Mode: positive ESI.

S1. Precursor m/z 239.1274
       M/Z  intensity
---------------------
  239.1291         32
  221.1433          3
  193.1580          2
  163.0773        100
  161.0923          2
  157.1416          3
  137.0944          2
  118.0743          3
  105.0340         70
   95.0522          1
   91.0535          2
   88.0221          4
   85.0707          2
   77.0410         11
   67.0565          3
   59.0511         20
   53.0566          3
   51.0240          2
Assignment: Composition C13H19O4+; not identified further. This scan alone may not settle the call. Some main peaks are unassigned, so the spectrum may be mixed. Observed at 32 s.

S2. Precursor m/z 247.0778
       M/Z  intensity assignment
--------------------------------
  247.0777        100 precursor
  159.0790          1
  158.0935          4
  155.0152         41 C7H7O2S+ from *S(=O)(=O)c1ccc(C)cc1
  133.0639         11   C9H9O+
  119.0638          9
  117.0040          6
  111.0442          2
  109.0764          7
   91.0551         72 C7H7+ from *c1ccc(C)cc1
   79.0551          3    C6H7+
   78.0487          1
   65.0392         10    C5H5+
Assignment: [M+H]+ of C14H14O2S, probably 1-methyl-4-(4-methylphenyl)sulfonylbenzene, Cc1ccc(S(=O)(=O)c2ccc(C)cc2)cc1. Likely class: Benzene and substituted derivatives. Observed at 35 s.
Chance of each structure for C14H14O2S [M+H]+: 1-methyl-4-(4-methylphenyl)sulfonylbenzene, Cc1ccc(S(=O)(=O)c2ccc(C)cc2)cc1, p=76%; other, p=24%

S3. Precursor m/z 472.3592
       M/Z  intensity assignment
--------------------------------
  472.3567         30
  455.3316         46
  437.3466         11
  437.3236        100 C26H45O5+ (H2O + NH3 lost)
  419.3166         33 C26H43O4+ (2 H2O + NH3 lost)
  419.2970         17
  401.3022         33 C26H41O3+ (H9NO3 lost)
  383.2987         11
  377.2939          7
  373.3177         14
  337.2355         55
  293.2491          6 C19H33O2+
  279.2333          6 C18H31O2+
  233.1927         11
  147.1133          4
  135.0808          8  C9H11O+
  123.0798          6  C8H11O+
   69.0692          7    C5H9+
Assignment: Best ion formula, uncertain: C26H50NO6+. This scan alone may not settle the call. Observed at 36 s.

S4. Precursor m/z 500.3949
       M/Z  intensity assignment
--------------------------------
  500.3994         13 precursor
  483.3708         24 C28H51O6+ (NH3 lost)
  465.3553        100 C28H49O5+ (H2O + NH3 lost)
  447.3768          8
  447.3444         73 C28H47O4+ (2 H2O + NH3 lost)
  440.2024         12
  429.3367         67 C28H45O3+ (H9NO3 lost)
  415.2086         10
  411.3244         21 C28H43O2+ (H11NO4 lost)
  383.3435          8
  331.2516          8
  315.2269          7
  307.2618         10 C20H35O2+
  295.2267          9 C18H31O3+
  279.2312         10 C18H31O2+
  277.2041          8
  249.1828          9
  119.0854          7   C9H11+
Assignment: Best ion formula, uncertain: C28H54NO6+. Observed at 36 s.

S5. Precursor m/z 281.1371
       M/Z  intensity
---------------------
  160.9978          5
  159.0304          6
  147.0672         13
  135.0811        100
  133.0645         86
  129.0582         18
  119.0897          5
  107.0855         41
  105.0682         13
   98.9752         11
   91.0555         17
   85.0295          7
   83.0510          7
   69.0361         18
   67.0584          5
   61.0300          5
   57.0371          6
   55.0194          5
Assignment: Neutral losses: C6H10O4 to 135.0811. Low-mass fragments fit 135.0811 C9H11O+, 107.0855 C8H11+, 85.0295 C4H5O2+. No confident formula. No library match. Observed at 45 s.

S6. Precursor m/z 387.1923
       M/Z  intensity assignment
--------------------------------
  387.1934         70 precursor
  370.1853         12
  369.2168          1
  331.1305        100 C17H19N2O5+ (C4H8 lost)
  330.0910          3
  327.0819          1
  314.1286          5
  313.1247          3
  275.0682         13 C13H11N2O5+
  231.0755          8 C12H11N2O3+
  227.0497          5
  175.0150         45
  157.0073          3
  147.1136          1
  129.0689          1
   83.0507          5
   71.0527          1
   57.0736          2
Assignment: Best ion formula, uncertain: C21H27N2O5+. This scan alone may not settle the call. Observed at 45 s.

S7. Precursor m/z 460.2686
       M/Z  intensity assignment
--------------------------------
  460.2686        100 precursor
  443.2085         19
  415.2122         84 C24H31O6+ (C2H7N lost)
  413.9060          1
  397.2085          2
  295.1093          2
  281.1390         13 C15H21O5+
  147.1170          1
  147.0661          4 C6H11O4+
  135.0805         22  C9H11O+
  133.0636          2
  129.0539          3
  119.0860         73   C9H11+
  117.0714          2
  111.0463          1
  107.0843          4
   91.0532          1
   69.0381          2
Assignment: Best ion formula, uncertain: C26H38NO6+. Observed at 46 s.

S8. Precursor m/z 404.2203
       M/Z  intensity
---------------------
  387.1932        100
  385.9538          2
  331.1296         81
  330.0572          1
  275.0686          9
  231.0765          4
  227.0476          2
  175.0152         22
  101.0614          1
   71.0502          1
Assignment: Reads as metal adduct ion. Observed at 48 s.

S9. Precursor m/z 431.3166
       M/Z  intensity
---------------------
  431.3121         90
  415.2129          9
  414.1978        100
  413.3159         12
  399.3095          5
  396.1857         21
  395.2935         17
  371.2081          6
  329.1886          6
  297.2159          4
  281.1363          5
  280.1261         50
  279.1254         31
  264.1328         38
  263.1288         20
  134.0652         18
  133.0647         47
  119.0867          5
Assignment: Best ion formula, uncertain: C27H43O4+. This scan alone may not settle the call. Some main peaks are unassigned, so the spectrum may be mixed. Observed at 48 s.

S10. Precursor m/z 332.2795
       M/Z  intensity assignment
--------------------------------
  332.2796         24 precursor
  297.2434         15 C18H33O3+ (H2O + NH3 lost)
  253.2159          4 C16H29O2+ (C2H9NO2 lost)
  209.1897         16
  191.1796        100
  153.1272         28 C10H17O+
  151.1484          4
  149.1317          7  C11H17+
  149.0592          5
  135.1167         71  C10H15+
  125.0958          6  C8H13O+
  121.1010         14   C9H13+
  119.0859          7   C9H11+
  109.1015         10   C8H13+
  107.0856         13   C8H11+
   95.0862         13   C7H11+
   93.0705          5    C7H9+
   83.0858          5   C6H11+
Assignment: Ion C18H38NO4+, likely [M+NH4]+ of C18H34O4; structure open. Observed at 50 s.
Chance of each structure for C18H34O4 [M+NH4]+: CC(C)CC(C)(C#CC(C)(CC(C)C)OCCO)OCCO, p=49%; 2-(2-hydroxyethoxy)ethyl (Z)-tetradec-9-enoate, CCCCC=CCCCCCCCC(=O)OCCOCCO, p=4%; other, p=47%

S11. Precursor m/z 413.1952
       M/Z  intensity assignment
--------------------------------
  413.1974         57 precursor
  395.2954          2
  395.1888          7
  353.0424          3
  279.1233         69 C15H19O5+
  263.1286         27 C15H19O4+
  261.1137          2
  151.0739          2
  133.0854          1
  133.0642        100   C9H9O+
  129.0558          8  C6H9O3+
  119.0830          6
  111.0451          1
  107.0847          2
  105.0710          6    C8H9+
   83.0481          4
   81.0358          1
   69.0341          2
Assignment: Ion C24H29O6+, likely [M+H]+ of C24H28O6; structure open. Observed at 50 s.

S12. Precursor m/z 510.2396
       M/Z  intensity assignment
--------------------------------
  510.2388         15 precursor
  493.2102         88 C22H39O8P2+ (NH3 lost)
  451.1634        100 C19H33O8P2+ (C3H9N lost)
  437.1497          1
  433.1536         21 C19H31O7P2+ (C3H11NO lost)
  395.1025         31 C15H25O8P2+
  387.1933         18
  377.0910         14
  369.1873          2
  339.0395          3
  331.1306         30
  321.0307          3
  313.1223          1
  275.0678          3
  231.0830          2
  175.0143          4 C6H8O4P+
  165.0304          3
  117.0090          1
Assignment: Ion C22H42NO8P2+, likely [M+NH4]+ of C22H38O8P2; structure open. This scan alone may not settle the call. Observed at 52 s.

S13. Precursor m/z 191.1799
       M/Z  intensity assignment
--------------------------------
  191.1788        100 precursor
  161.1117          7
  154.9810         10
  149.1311         38
  147.0941         12
  136.1232          9
  135.1173         86 C10H15+ (C4H8 lost)
  133.1000         38
  131.9616          9
  130.9745         18
  121.1003         51 C9H13+ (C5H10 lost)
  119.0839         35
  109.1026         11
  107.0850         15 C8H11+ (C6H12 lost)
  105.0691         31 C8H9+ (C6H14 lost)
   93.0716         10
   91.0545         25    C7H7+
   79.0509          9
Assignment: Composition C14H23+; not identified further. This scan alone may not settle the call. Observed at 52 s.

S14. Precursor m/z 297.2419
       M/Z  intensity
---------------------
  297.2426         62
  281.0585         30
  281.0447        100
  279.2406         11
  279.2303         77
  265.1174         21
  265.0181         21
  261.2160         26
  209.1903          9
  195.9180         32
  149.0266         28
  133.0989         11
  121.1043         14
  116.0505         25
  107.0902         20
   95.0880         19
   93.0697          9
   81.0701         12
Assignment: Ion C18H33O3+, likely [M+H]+ of C18H32O3; structure open. Some main peaks are unassigned, so the spectrum may be mixed. Observed at 53 s.

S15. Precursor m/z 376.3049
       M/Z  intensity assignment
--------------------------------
  376.3079         63 precursor
  341.2686         20 C20H37O4+ (H2O + NH3 lost)
  297.2435          8 C18H33O3+ (C2H9NO2 lost)
  253.2134         11
  209.1900         14
  191.1784        100  C14H23+
  153.1272         17 C10H17O+
  151.0957         51 C6H15O4+
  149.1307         10
  135.1165         67  C10H15+
  133.0856         13
  121.1012         16   C9H13+
  119.0864          6   C9H11+
  109.1009          5   C8H13+
  107.0860         16   C8H11+
   95.0846         11   C7H11+
   93.0699          5    C7H9+
   89.0614          6
Assignment: Best ion formula, uncertain: C20H42NO5+. Observed at 53 s.

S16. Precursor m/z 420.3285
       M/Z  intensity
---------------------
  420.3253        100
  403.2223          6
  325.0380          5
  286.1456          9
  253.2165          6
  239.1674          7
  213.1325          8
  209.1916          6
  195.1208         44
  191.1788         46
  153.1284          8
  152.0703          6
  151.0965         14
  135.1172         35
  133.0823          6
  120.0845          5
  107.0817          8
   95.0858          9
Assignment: Low-mass fragments fit 153.1284 C10H17O+, 135.1172 C10H15+, 95.0858 C7H11+. Candidate ion formulas, none certain: C26H46NOS+, score 0.22. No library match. Observed at 53 s.

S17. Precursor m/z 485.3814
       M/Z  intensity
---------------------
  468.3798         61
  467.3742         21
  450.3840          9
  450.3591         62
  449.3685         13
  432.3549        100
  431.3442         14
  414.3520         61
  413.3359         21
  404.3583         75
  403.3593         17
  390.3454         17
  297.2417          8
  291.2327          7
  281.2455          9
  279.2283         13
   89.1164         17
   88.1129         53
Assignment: Neutral losses: H2O to 467.3742. Low-mass fragments fit 88.1129 C5H14N+. No confident formula. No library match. Observed at 54 s.

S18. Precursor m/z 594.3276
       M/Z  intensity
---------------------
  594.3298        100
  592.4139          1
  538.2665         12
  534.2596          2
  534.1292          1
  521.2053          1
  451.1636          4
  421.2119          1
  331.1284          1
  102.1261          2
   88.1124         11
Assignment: Neutral losses: C4H8 to 538.2665. Low-mass fragments fit 88.1124 C5H14N+. No confident formula. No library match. Observed at 54 s.

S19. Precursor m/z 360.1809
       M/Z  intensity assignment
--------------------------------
  360.1841          2 precursor
  343.1533         11 C20H23O5+ (NH3 lost)
  163.0753        100 C10H11O2+
  105.0339         23   C7H5O+
   77.0398          1
Assignment: [M+NH4]+ of C20H22O5; a weak lead is Di(propylene glycol) dibenzoate, CC(COCC(C)OC(=O)c1ccccc1)OC(=O)c1ccccc1 or something close to it. Observed at 55 s.
Chance of each structure for C20H22O5 [M+NH4]+: Di(propylene glycol) dibenzoate, CC(COCC(C)OC(=O)c1ccccc1)OC(=O)c1ccccc1, p=40%; 3-(3-benzoyloxypropoxy)propyl benzoate, O=C(OCCCOCCCOC(=O)c1ccccc1)c1ccccc1, p=8%; 2-(2-benzoyloxypropoxy)propyl benzoate, CC(COC(=O)c1ccccc1)OCC(C)OC(=O)c1ccccc1, p=4%; 2-(1-benzoyloxypropan-2-yloxy)propyl benzoate, CC(COC(=O)c1ccccc1)OC(C)COC(=O)c1ccccc1, p=3%; other, p=45%

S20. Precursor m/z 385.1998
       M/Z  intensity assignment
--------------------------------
  385.2045         22 precursor
  350.2319          3
  294.0847          2
  251.1279         45 C14H19O4+
  135.0800          7  C9H11O+
  134.1030          2
  133.0649        100   C9H9O+
  119.0880          1
  107.0860          4   C8H11+
  105.0720          4
   59.0600          3
Assignment: Ion C23H29O5+, likely [M+H]+ of C23H28O5; structure open. Observed at 55 s.

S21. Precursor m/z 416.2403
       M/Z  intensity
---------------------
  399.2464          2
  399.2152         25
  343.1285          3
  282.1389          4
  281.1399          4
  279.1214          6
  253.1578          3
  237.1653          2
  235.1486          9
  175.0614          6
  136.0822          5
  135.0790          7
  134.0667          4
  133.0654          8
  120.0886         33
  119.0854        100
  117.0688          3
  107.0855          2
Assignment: Neutral losses: NH3 to 399.2152. Low-mass fragments fit 119.0854 C9H11+. No confident formula. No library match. Observed at 55 s.

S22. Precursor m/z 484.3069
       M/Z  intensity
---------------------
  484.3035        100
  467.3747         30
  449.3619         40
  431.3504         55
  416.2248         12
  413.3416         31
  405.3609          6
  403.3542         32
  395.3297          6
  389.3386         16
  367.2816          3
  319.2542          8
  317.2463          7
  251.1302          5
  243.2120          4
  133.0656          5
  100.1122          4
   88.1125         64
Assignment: Low-mass fragments fit 100.1122 C6H14N+, 88.1125 C5H14N+. No confident formula. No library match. Observed at 56 s.

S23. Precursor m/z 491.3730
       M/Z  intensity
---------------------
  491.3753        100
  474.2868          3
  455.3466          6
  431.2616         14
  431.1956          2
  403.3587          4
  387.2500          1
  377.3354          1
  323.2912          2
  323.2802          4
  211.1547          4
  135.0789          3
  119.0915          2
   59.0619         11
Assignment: Best ion formula, uncertain: C30H51O5+. This scan alone may not settle the call. Observed at 56 s.

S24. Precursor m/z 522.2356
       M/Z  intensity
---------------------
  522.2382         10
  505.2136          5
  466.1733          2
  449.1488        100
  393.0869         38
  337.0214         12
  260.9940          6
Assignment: Candidate ion formulas, none certain: C23H40NO10S+, score 0.39. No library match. Observed at 57 s.

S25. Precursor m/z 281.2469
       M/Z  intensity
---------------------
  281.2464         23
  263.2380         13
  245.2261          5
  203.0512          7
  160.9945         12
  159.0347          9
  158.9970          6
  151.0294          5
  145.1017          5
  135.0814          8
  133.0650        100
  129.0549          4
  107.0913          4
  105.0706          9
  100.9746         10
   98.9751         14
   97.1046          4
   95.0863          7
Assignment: Best ion formula, uncertain: C18H33O2+. This scan alone may not settle the call. Observed at 58 s.

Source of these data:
Source: Homo sapiens
Study design: Plasma lipidomics of patients with metabolic syndrome across several clinic visits, compared with control subjects. Pooled plasma, experiment pools and lipid standards serve as quality controls.
Sample metadata: clinical group: metabolic syndrome; time: visit 1; material: plasma
Project: Metabolomics Workbench ST000663 - GNPS - Metabolic Syndrome Plasma Lipidomics
